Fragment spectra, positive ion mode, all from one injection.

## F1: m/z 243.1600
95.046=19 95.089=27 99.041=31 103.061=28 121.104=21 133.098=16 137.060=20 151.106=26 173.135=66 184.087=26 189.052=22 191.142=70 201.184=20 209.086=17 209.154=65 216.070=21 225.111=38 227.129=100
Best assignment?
Mass differences fit C3H9N to 184.087. Eluted at 3.7 min.

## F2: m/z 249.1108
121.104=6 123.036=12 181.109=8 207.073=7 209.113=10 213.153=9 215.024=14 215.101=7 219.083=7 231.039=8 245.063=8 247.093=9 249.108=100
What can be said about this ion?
Tentative composition C12H18NaO4+. This ion alone may not settle the call. Eluted at 3.7 min.

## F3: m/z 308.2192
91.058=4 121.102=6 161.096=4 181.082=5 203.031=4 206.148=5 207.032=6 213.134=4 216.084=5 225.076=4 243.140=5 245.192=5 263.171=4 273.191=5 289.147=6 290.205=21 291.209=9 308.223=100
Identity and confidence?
Tentative composition C18H30NO3+. A better scan would help confirm this. Eluted at 3.7 min.

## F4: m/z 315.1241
105.036=13 149.060=100 [C9H9O2+ (*CCOC(=O)c1ccccc1)] 150.062=10 177.091=2 181.122=2 191.102=2 209.053=2 209.126=2 296.184=2 297.146=2
Which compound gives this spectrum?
[M+H]+ of C18H18O5, probably Diethylene glycol dibenzoate, O=C(OCCOCCOC(=O)c1ccccc1)c1ccccc1. (p = 0.85). Eluted at 3.8 min.
Ranked candidates for C18H18O5 [M+H]+: 0.85 Diethylene glycol dibenzoate, O=C(OCCOCCOC(=O)c1ccccc1)c1ccccc1; 0.15 not listed

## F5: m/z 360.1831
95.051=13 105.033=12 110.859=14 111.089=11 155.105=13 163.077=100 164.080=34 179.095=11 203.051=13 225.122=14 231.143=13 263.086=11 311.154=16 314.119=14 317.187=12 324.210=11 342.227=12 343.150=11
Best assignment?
Tentative composition C20H26NO5+. A better scan would help confirm this. Eluted at 3.8 min.

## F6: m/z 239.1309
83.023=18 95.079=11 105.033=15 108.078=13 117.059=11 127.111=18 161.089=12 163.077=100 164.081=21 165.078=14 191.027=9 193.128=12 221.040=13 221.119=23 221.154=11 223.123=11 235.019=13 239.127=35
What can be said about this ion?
Formula candidates: C10H23O4S+, score 0.10. Mass differences fit CH2O2 to 193.128. Eluted at 3.8 min.

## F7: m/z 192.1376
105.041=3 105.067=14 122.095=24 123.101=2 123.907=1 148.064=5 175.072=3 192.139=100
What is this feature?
Ion formula C12H18NO+; adduct and structure open. A better scan would help confirm this. Eluted at 3.8 min.

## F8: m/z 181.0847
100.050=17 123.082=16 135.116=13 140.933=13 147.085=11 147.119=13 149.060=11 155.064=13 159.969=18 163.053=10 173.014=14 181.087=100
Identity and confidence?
Tentative composition C10H13O3+. A better scan would help confirm this. Eluted at 3.8 min.

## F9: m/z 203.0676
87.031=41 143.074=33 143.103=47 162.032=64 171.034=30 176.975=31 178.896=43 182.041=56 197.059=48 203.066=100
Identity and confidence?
Ion formula C10H12NaO3+; adduct and structure open. This ion alone may not settle the call. Eluted at 3.8 min.

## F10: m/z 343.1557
99.080=3 105.035=21 [C7H5O+ benzoyl] 123.117=3 161.096=5 [C11H13O+ loss of C9H10O4] 163.013=3 163.075=100 [C10H11O2+ (*CC(C)OC(=O)c1ccccc1)] 164.076=11 171.126=3 187.071=3 191.063=3 198.110=3 221.103=3 238.110=3 305.149=3 307.190=5 307.235=3 323.196=4 341.196=5
Identity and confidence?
[M+H]+ of C20H22O5, probably Di(propylene glycol) dibenzoate, CC(COCC(C)OC(=O)c1ccccc1)OC(=O)c1ccccc1. A better scan would help confirm this. (p = 0.77). Eluted at 3.8 min.
Ranked candidates for C20H22O5 [M+H]+: 0.77 Di(propylene glycol) dibenzoate, CC(COCC(C)OC(=O)c1ccccc1)OC(=O)c1ccccc1; 0.03 2-(2-benzoyloxypropoxy)propyl benzoate, CC(COC(=O)c1ccccc1)OCC(C)OC(=O)c1ccccc1; 0.20 not listed

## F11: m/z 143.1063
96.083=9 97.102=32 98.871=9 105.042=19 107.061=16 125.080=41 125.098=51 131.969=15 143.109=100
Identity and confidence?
Mass differences fit CH2O2 to 97.102. By mass alone: 97.102 C7H13+. Eluted at 3.8 min.

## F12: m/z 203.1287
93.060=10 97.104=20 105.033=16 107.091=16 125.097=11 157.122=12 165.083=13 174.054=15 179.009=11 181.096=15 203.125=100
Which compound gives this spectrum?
Ion formula C10H19O4+; adduct and structure open. A better scan would help confirm this. Eluted at 3.9 min.

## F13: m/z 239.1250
97.035=5 105.035=16 [C7H5O+ loss of C6H14O3] 117.065=4 125.037=4 157.120=4 162.100=4 163.076=39 [C10H11O2+ loss of C3H8O2] 164.080=9 166.106=4 169.004=4 180.112=3 183.067=3 195.151=4 203.145=3 217.063=4 222.156=4 223.105=4 239.126=100 [C13H19O4+ precursor]
Annotation?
Likely formula C13H18O4 ([M+H]+, ion C13H19O4+). Likely class: Benzene and substituted derivatives. A better scan would help confirm this. (p = 0.92). Eluted at 3.9 min.
Ranked candidates for C13H18O4 [M+H]+: 0.17 1-(2-hydroxypropoxy)propan-2-yl benzoate, CC(O)COCC(C)OC(=O)c1ccccc1; 0.08 1-(1-hydroxypropan-2-yloxy)propan-2-yl benzoate, CC(CO)OCC(C)OC(=O)c1ccccc1; 0.08 2-(2-hydroxypropoxy)propyl benzoate, CC(O)COC(C)COC(=O)c1ccccc1; 0.05 3-(3-hydroxypropoxy)propyl benzoate, O=C(OCCCOCCCO)c1ccccc1; 0.04 2-(1-hydroxypropan-2-yloxy)propyl benzoate, CC(CO)OC(C)COC(=O)c1ccccc1; 0.58 not listed

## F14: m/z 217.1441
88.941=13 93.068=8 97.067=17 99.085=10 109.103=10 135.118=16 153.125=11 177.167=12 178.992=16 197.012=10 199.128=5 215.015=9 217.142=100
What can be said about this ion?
Tentative composition C11H21O4+. A better scan would help confirm this. Eluted at 3.9 min.

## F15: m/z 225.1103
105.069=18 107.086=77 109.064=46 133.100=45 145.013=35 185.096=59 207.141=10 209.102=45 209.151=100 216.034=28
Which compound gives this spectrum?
Tentative composition C10H18NaO4+. This ion alone may not settle the call. Eluted at 3.9 min.

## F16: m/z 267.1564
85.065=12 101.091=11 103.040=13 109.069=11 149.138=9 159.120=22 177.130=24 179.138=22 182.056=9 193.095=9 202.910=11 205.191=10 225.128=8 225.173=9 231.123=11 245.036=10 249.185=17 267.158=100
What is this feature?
Tentative composition C15H23O4+. A better scan would help confirm this. Eluted at 3.9 min.

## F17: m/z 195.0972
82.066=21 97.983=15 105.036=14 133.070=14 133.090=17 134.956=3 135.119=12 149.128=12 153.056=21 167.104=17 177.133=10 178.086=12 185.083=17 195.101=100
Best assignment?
Mass differences fit CO to 167.104. By mass alone: 82.066 C5H8N+. Eluted at 4.0 min.

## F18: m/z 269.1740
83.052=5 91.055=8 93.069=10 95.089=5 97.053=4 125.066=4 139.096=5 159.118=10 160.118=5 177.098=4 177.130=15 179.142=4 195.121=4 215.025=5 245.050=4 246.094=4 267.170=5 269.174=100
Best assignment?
Tentative composition C15H25O4+. Eluted at 4.0 min.

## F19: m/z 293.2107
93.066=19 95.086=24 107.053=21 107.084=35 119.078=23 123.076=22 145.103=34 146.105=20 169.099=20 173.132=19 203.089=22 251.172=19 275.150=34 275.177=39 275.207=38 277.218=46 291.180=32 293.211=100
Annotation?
Tentative composition C18H29O3+. Much of the strong signal is not assigned to this ion. Eluted at 4.0 min.

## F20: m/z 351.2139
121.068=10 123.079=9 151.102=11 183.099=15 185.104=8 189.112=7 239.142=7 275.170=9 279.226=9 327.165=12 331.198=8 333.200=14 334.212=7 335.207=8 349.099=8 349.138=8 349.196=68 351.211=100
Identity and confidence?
Tentative composition C18H32NaO5+. This ion alone may not settle the call. Eluted at 4.0 min.

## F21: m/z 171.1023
81.066=3 93.068=7 [C7H9+ loss of C2H6O3] 99.046=20 [C5H7O2+ loss of C4H8O] 100.997=4 101.024=15 [C4H5O3+ loss of C5H10] 102.033=3 107.083=10 111.046=7 112.087=2 115.039=4 [C5H7O3+ loss of C4H8] 117.075=4 118.076=2 119.035=2 125.095=9 [C8H13O+ loss of CH2O2] 131.071=4 [C6H11O3+ loss of C3H4] 131.110=3 135.078=4 [C9H11O+ loss of 2 H2O] 171.103=100 [C9H15O3+ precursor]
What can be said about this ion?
Likely formula C9H14O3 ([M+H]+, ion C9H15O3+). (p = 0.90). Eluted at 4.0 min.

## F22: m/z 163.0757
105.033=35 [C7H5O+ loss of C3H6O] 105.997=1 106.038=3 163.076=100 [C10H11O2+ precursor]
Annotation?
Tentative composition C10H11O2+. May be an in-source fragment. (p = 0.84). Eluted at 4.0 min.

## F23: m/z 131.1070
83.090=5 89.043=3 89.061=11 91.055=5 95.081=5 113.097=7 [C7H13O+ loss of H2O] 131.108=100 [C7H15O2+ precursor]
Annotation?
Likely formula C7H14O2 ([M+H]+, ion C7H15O2+). (p = 0.84). Eluted at 4.1 min.
Ranked candidates for C7H14O2 [M+H]+: 0.27 2-methylhexanoic acid, CCCCC(C)C(=O)O; 0.11 Heptanoate, CCCCCCC(=O)O; 0.08 5-methylhexanoic acid, CC(C)CCCC(=O)O; 0.05 CCCC(C)CC(=O)O; 0.49 not listed

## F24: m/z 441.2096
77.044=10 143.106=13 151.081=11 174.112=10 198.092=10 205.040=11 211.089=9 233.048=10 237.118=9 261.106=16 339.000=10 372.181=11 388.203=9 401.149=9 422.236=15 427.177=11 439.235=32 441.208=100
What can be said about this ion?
Tentative composition C20H34NaO9+. This ion alone may not settle the call. Eluted at 4.1 min.

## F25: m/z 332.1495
95.084=12 [C7H11+] 105.026=7 137.066=5 141.122=5 149.029=7 149.060=100 [C9H9O2+ (*CCOC(=O)c1ccccc1)] 150.044=9 150.066=11 151.102=6 164.989=7 188.086=6 192.038=7 277.184=8 277.216=19 295.243=8 296.214=11 313.242=11 315.137=7
What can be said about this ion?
[M+NH4]+ of C18H18O5, probably Diethylene glycol dibenzoate, O=C(OCCOCCOC(=O)c1ccccc1)c1ccccc1. A better scan would help confirm this. (p = 0.73). Eluted at 4.1 min.
Ranked candidates for C18H18O5 [M+NH4]+: 0.73 Diethylene glycol dibenzoate, O=C(OCCOCCOC(=O)c1ccccc1)c1ccccc1; 0.27 not listed

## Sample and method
Source given for the study: environmental samples
MS platform: maXis
Treatment: cadaver decomposition
Setting: semi-arid steppe facility
Material: soil swab near human cadaver
Method: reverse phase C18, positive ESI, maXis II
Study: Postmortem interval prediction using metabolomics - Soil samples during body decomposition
